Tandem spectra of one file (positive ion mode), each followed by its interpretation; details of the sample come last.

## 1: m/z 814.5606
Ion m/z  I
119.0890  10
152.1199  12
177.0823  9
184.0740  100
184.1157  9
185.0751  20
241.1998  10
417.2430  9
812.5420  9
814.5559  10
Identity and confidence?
Tentatively the lipid PC 36:4;O2 (C44H80NO10P, [M+H]+). (p = 0.57). tR 9.9 min.
Peak formulas, by exact mass: 417.2430 C28H33O3+; 814.5559 C44H81NO10P+ (precursor)

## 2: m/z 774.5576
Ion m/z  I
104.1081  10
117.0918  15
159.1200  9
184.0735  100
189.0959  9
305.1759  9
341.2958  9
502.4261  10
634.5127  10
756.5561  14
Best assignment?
Fragments with one fitting formula: 117.0918 C6H13O2+. tR 10.0 min.

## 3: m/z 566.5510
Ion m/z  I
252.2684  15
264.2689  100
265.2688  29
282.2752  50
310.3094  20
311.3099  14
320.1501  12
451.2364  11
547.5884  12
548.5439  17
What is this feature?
Likely the lipid Cer 36:1;O2 (C36H71NO3, [M+H]+). Some main peaks are unassigned, so the spectrum may be mixed. tR 11.3 min.

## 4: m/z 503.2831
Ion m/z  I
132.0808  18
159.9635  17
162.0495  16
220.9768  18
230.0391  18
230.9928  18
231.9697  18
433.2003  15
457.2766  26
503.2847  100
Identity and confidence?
Precursor loses CH2O2 to 457.2766. Fragments with one fitting formula: 132.0808 C9H10N+. tR 12.8 min.

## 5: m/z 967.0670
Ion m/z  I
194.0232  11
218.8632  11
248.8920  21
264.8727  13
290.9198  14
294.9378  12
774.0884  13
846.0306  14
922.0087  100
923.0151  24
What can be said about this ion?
Precursor loses C2H7N to 922.0087. tR 13.6 min.

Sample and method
Organism or sample type: Mus musculus
MS platform: maXis
This injection: extract: ethanol-water (9:1); sex: female; method: extraction ethanol-water (9:1); C18 positive ESI; health: healthy; genotype: specific pathogen free
Project: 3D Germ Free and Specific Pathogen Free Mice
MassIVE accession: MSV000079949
